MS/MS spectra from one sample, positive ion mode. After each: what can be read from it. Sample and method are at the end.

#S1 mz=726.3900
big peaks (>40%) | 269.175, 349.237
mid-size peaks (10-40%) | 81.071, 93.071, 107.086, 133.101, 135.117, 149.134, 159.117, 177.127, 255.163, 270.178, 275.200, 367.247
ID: Ion formula probably C33H60NO16+. Elutes at 219 s.
Assigned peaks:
  m/z 367.247 C21H35O5+
  m/z 349.237 C21H33O4+
  m/z 275.200 C18H27O2+
  m/z 269.175 C15H25O4+
  m/z 255.163 C17H21NO+•
  m/z 177.127 C12H17O+
  m/z 159.117 C12H15+
  m/z 135.117 C10H15+
  m/z 133.101 C10H13+
  m/z 107.086 C8H11+
  m/z 93.071 C7H9+
  m/z 81.071 C6H9+

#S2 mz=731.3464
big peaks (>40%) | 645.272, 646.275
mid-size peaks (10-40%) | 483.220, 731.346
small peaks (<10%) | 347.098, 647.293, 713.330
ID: Ion formula probably C33H56NaO16+. This ion alone may not settle the call. Elutes at 250 s.
Assigned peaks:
  m/z 731.346 C33H56NaO16+ precursor
  m/z 645.272 C28H46NaO15+
  m/z 483.220 C22H36NaO10+

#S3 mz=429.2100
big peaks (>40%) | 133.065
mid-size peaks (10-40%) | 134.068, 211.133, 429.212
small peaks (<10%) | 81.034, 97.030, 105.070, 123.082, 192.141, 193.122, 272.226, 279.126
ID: By mass alone: 105.070 C8H9+, 81.034 C5H5O+. Elutes at 252 s.

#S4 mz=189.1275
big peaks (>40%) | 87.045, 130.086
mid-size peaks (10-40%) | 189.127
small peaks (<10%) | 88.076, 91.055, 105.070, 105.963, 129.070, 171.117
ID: The ion is C13H17O+. This ion alone may not settle the call. Some main peaks are unassigned, so the spectrum may be mixed. Elutes at 259 s.

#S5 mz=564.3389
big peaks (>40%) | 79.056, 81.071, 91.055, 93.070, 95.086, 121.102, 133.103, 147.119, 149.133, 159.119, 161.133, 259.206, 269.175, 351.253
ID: Likely formula C27H46O11 ([M+NH4]+, ion C27H50NO11+). Elutes at 271 s.
Assigned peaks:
  m/z 351.253 C21H35O4+
  m/z 269.175 C15H25O4+
  m/z 259.206 C18H27O+
  m/z 161.133 C12H17+
  m/z 149.133 C11H17+
  m/z 95.086 C7H11+
  m/z 93.070 C7H9+
  m/z 91.055 C7H7+

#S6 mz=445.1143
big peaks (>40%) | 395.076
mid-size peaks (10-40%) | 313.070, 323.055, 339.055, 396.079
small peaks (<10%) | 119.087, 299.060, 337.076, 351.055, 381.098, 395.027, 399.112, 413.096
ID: Ion formula probably C22H21O10+. A better scan would help confirm this. Elutes at 240 s.
Assigned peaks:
  m/z 395.076 C21H15O8+
  m/z 323.055 C18H11O6+
  m/z 313.070 C17H13O6+

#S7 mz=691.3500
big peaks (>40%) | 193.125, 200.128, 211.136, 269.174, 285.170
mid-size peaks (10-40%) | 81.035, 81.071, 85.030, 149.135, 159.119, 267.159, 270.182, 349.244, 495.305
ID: Ion formula probably C33H55O15+. A better scan would help confirm this. Elutes at 222 s.

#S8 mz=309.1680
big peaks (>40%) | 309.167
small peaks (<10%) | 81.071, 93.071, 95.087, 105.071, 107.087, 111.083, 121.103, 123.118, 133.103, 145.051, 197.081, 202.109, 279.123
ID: By mass alone: 123.118 C9H15+, 105.071 C8H9+, 95.087 C7H11+. Elutes at 224 s.

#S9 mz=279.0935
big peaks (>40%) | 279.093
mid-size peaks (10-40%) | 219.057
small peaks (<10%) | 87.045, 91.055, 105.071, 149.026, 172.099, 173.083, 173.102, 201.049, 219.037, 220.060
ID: Ion formula probably C18H16OP+. Elutes at 251 s.

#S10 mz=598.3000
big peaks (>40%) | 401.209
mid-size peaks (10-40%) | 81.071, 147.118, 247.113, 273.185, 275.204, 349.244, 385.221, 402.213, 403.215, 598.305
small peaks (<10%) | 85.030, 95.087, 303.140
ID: Unassigned. Elutes at 241 s.

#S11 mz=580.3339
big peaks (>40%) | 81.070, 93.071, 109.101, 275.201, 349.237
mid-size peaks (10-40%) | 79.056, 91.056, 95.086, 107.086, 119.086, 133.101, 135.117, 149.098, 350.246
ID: The ion is C27H50NO12+. This ion alone may not settle the call. Elutes at 245 s.
Assigned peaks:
  m/z 350.246 C21H34O4+•
  m/z 275.201 C18H27O2+
  m/z 135.117 C10H15+
  m/z 133.101 C10H13+
  m/z 119.086 C9H11+
  m/z 109.101 C8H13+
  m/z 107.086 C8H11+
  m/z 95.086 C7H11+
  m/z 81.070 C6H9+

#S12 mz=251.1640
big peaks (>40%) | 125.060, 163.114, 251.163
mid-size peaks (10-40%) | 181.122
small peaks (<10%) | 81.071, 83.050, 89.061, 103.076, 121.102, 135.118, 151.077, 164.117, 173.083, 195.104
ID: Likely formula C15H22O3 ([M+H]+, ion C15H23O3+). Elutes at 215 s.
Assigned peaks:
  m/z 251.163 C15H23O3+ precursor
  m/z 181.122 C11H17O2+
  m/z 151.077 C9H11O2+
  m/z 125.060 C7H9O2+
  m/z 103.076 C5H11O2+
  m/z 81.071 C6H9+

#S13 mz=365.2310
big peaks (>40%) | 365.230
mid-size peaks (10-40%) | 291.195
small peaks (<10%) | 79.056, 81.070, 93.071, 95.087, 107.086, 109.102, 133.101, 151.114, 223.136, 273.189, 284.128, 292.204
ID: By mass alone: 133.101 C10H13+, 109.102 C8H13+, 107.086 C8H11+, 93.071 C7H9+, 81.070 C6H9+. Elutes at 253 s.

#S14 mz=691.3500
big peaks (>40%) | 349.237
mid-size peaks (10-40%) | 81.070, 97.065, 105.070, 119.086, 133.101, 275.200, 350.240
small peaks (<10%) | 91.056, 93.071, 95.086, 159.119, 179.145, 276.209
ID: Ion formula probably C33H55O15+. Elutes at 246 s.
Assigned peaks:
  m/z 349.237 C21H33O4+
  m/z 275.200 C18H27O2+
  m/z 133.101 C10H13+
  m/z 119.086 C9H11+
  m/z 105.070 C8H9+
  m/z 97.065 C6H9O+
  m/z 95.086 C7H11+
  m/z 81.070 C6H9+

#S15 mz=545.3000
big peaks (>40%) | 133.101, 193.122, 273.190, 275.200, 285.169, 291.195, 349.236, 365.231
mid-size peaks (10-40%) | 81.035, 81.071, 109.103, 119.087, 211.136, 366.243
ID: By mass alone: 133.101 C10H13+, 81.071 C6H9+. Elutes at 251 s.

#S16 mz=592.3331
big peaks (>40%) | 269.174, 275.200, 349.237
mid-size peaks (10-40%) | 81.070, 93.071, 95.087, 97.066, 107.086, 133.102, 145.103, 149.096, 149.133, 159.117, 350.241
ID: By mass alone: 159.117 C12H15+, 149.133 C11H17+, 133.102 C10H13+, 107.086 C8H11+, 93.071 C7H9+, 81.070 C6H9+. Elutes at 265 s.

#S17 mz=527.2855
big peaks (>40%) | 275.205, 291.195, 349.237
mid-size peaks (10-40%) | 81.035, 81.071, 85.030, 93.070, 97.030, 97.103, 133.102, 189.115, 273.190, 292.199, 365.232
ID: Precursor loses C6H10O5 to 365.232. By mass alone: 133.102 C10H13+, 93.070 C7H9+. Elutes at 250 s.

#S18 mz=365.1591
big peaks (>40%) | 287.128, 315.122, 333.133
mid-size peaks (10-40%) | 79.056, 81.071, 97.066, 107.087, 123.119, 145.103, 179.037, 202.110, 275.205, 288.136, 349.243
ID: Likely formula C19H24O7 ([M+H]+, ion C19H25O7+). Elutes at 207 s.
Assigned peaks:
  m/z 333.133 C18H21O6+
  m/z 315.122 C18H19O5+
  m/z 288.136 C17H20O4+•
  m/z 287.128 C17H19O4+
  m/z 81.071 C6H9+

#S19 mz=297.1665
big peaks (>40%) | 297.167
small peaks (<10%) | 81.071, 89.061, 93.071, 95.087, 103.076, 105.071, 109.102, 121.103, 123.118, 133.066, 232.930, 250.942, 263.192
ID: Ion formula probably C14H26NaO5+. This spectrum alone may not be enough to confirm it. Elutes at 233 s.
Assigned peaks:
  m/z 297.167 C14H26NaO5+ precursor
  m/z 133.066 C9H9O+
  m/z 123.118 C9H15+
  m/z 109.102 C8H13+
  m/z 103.076 C5H11O2+
  m/z 89.061 C4H9O2+
  m/z 81.071 C6H9+

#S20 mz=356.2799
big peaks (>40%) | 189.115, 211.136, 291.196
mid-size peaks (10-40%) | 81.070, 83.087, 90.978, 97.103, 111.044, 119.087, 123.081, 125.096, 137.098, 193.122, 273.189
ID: Ion formula probably C20H38NO4+. This ion alone may not settle the call. Some main peaks are unassigned, so the spectrum may be mixed. Elutes at 270 s.

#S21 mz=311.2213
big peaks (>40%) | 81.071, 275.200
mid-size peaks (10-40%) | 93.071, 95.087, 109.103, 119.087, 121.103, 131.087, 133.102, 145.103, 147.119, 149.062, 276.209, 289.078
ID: Likely formula C18H32O5 ([M+H-H2O]+, ion C18H31O4+). Likely class: Fatty Acyls. A better scan would help confirm this. Elutes at 217 s.
Assigned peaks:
  m/z 276.209 C18H28O2+•
  m/z 275.200 C18H27O2+
  m/z 133.102 C10H13+
  m/z 81.071 C6H9+

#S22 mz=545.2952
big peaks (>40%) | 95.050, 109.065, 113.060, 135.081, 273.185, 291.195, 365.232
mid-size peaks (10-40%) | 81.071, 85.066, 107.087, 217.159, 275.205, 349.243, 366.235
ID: Ion formula probably C27H45O11+. Elutes at 220 s.
Assigned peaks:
  m/z 365.232 C21H33O5+
  m/z 291.195 C18H27O3+
  m/z 273.185 C18H25O2+
  m/z 217.159 C15H21O+
  m/z 135.081 C9H11O+
  m/z 113.060 C6H9O2+
  m/z 109.065 C7H9O+
  m/z 95.050 C6H7O+

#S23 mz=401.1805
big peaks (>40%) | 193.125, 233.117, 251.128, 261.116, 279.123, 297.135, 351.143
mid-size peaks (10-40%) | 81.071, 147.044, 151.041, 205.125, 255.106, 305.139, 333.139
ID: Likely formula C19H28O9 ([M+H]+, ion C19H29O9+). Elutes at 207 s.

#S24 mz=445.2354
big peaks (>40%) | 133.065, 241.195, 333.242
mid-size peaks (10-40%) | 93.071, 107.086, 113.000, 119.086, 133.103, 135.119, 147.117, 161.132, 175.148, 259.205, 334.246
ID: Likely formula C22H37O7P ([M+H]+, ion C22H38O7P+). Elutes at 262 s.
Chance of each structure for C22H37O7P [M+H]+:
  0.08 CCC=CCC=CCC=CCC=CCCCCC(=O)OCC(O)COP(=O)(O)OC (in silico)
  0.03 CCC=CCC=CCC=CCC=CCCCCC(=O)OC(CO)COP(=O)(O)OC (in silico)
  0.89 other
Assigned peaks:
  m/z 333.242 C21H33O3+
  m/z 259.205 C18H27O+
  m/z 241.195 C18H25+
  m/z 175.148 C13H19+
  m/z 161.132 C12H17+
  m/z 147.117 C11H15+
  m/z 133.065 C9H9O+
  m/z 119.086 C9H11+
  m/z 113.000 CH6O4P+
  m/z 107.086 C8H11+

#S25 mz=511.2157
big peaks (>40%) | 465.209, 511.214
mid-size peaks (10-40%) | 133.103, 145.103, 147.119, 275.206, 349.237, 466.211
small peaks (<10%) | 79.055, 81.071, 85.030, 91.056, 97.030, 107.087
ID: By mass alone: 97.030 C5H5O2+. Elutes at 228 s.

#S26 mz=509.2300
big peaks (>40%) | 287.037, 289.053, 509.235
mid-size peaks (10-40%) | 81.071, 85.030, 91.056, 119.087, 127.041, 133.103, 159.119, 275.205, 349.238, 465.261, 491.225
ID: Unassigned. Elutes at 230 s.

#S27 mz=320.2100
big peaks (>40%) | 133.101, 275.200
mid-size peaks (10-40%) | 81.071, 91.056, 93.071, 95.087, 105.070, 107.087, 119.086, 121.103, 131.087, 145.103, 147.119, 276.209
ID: Ion formula probably C16H31KN3O+. This ion alone may not settle the call. Elutes at 244 s.

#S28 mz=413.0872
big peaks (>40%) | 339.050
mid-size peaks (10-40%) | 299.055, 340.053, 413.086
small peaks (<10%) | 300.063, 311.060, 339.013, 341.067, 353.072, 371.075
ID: Likely formula C21H16O9 ([M+H]+, ion C21H17O9+). Elutes at 227 s.
Assigned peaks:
  m/z 413.086 C21H17O9+ precursor
  m/z 341.067 C18H13O7+
  m/z 339.050 C18H11O7+
  m/z 299.055 C16H11O6+

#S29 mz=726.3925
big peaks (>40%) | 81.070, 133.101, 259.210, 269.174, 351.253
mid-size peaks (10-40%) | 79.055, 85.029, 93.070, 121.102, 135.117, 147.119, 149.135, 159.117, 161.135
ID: Ion formula probably C33H60NO16+. Elutes at 250 s.
Assigned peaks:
  m/z 351.253 C21H35O4+
  m/z 269.174 C15H25O4+
  m/z 159.117 C12H15+
  m/z 135.117 C10H15+
  m/z 133.101 C10H13+
  m/z 93.070 C7H9+
  m/z 85.029 C4H5O2+
  m/z 81.070 C6H9+

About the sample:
Source: Zea mays
Acquired on: Q-Exactive
Health: healthy
Method: Q-Exactive LC-MS/MS
Study: 3D-Maize I
Keywords: Maize, Metabolomics, LC-MS/MS
